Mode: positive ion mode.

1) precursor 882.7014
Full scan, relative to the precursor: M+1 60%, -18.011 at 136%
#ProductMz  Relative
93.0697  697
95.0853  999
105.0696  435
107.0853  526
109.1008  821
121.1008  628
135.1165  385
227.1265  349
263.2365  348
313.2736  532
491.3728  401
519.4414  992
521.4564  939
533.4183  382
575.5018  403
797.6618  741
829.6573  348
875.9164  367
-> Fragments with one fitting formula: 135.1165 C10H15+, 121.1008 C9H13+, 109.1008 C8H13+, 107.0853 C8H11+, 105.0696 C8H9+, 95.0853 C7H11+, 93.0697 C7H9+. Eluted at 7.1 min. Collision energy 35.

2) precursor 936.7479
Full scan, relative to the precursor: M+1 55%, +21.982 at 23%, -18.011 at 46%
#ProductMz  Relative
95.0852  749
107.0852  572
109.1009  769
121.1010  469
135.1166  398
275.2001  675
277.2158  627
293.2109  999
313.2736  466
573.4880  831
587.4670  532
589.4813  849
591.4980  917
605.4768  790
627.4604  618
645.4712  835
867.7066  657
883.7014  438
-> Best ion formula, uncertain: C55H102NO10+. Eluted at 7.0 min. Collision energy 35.
Fragment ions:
883.7014: C55H95O8+ (loss of 2 H2O + NH3)
605.4768: C37H65O6+
591.4980: C37H67O5+
589.4813: C37H65O5+
587.4670: C37H63O5+
573.4880: C37H65O4+
313.2736: C19H37O3+
293.2109: C18H29O3+
277.2158: C18H29O2+
275.2001: C18H27O2+
135.1166: C10H15+
121.1010: C9H13+
109.1009: C8H13+
107.0852: C8H11+
95.0852: C7H11+

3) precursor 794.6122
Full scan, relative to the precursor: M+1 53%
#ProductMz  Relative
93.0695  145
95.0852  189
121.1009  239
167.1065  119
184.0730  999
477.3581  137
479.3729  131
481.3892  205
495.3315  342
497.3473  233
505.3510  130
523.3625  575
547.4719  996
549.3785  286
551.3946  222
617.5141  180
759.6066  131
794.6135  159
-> Fragments with one fitting formula: 121.1009 C9H13+, 95.0852 C7H11+, 93.0695 C7H9+. Eluted at 7.1 min. Collision energy 35.

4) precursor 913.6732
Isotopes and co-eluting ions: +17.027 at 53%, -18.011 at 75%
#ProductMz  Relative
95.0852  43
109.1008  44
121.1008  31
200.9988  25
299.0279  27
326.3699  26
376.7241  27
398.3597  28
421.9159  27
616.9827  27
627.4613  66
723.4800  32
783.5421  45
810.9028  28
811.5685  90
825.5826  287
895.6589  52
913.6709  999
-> Mass differences fit H2O to 895.6589. Fragments with one fitting formula: 121.1008 C9H13+, 109.1008 C8H13+, 95.0852 C7H11+. Eluted at 7.0 min. Collision energy 35.

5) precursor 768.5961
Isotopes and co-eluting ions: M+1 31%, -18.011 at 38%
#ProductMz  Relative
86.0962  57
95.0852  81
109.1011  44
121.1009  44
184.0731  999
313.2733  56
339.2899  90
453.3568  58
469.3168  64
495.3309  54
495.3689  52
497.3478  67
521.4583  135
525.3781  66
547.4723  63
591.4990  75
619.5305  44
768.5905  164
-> Fragments with one fitting formula: 95.0852 C7H11+, 86.0962 C5H12N+. Eluted at 7.1 min. Collision energy 35.

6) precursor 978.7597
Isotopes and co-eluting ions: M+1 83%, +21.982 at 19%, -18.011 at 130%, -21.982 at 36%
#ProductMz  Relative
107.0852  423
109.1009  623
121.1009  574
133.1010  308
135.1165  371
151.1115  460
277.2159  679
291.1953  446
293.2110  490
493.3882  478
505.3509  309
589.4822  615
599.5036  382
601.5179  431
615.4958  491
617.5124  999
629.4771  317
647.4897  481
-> Fragments with one fitting formula: 151.1115 C10H15O+, 135.1165 C10H15+, 133.1010 C10H13+, 121.1009 C9H13+, 109.1009 C8H13+, 107.0852 C8H11+. Eluted at 7.1 min. Collision energy 35.

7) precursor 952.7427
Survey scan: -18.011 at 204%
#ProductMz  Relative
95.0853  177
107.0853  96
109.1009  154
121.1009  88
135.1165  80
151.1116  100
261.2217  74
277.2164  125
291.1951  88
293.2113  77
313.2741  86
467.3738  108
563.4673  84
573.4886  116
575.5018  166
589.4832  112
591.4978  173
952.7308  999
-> Fragments with one fitting formula: 151.1116 C10H15O+, 135.1165 C10H15+, 121.1009 C9H13+, 109.1009 C8H13+, 107.0853 C8H11+, 95.0853 C7H11+. Eluted at 7.1 min. Collision energy 35.

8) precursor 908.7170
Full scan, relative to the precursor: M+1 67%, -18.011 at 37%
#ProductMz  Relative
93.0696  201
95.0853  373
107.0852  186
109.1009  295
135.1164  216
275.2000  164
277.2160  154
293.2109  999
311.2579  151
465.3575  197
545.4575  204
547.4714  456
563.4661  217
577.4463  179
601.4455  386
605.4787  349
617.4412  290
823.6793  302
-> Fragments with one fitting formula: 135.1164 C10H15+, 109.1009 C8H13+, 107.0852 C8H11+, 95.0853 C7H11+, 93.0696 C7H9+. Eluted at 7.1 min. Collision energy 35.

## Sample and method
Source: Homo sapiens
Instrument: Obitrap ID-X Tribrid
Decomposition stage: Fresh
Method: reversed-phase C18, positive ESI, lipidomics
Clinical group: deceased body donor
Material: tibial bone
Time: 2-10 days (fresh, pre-placement)
Title: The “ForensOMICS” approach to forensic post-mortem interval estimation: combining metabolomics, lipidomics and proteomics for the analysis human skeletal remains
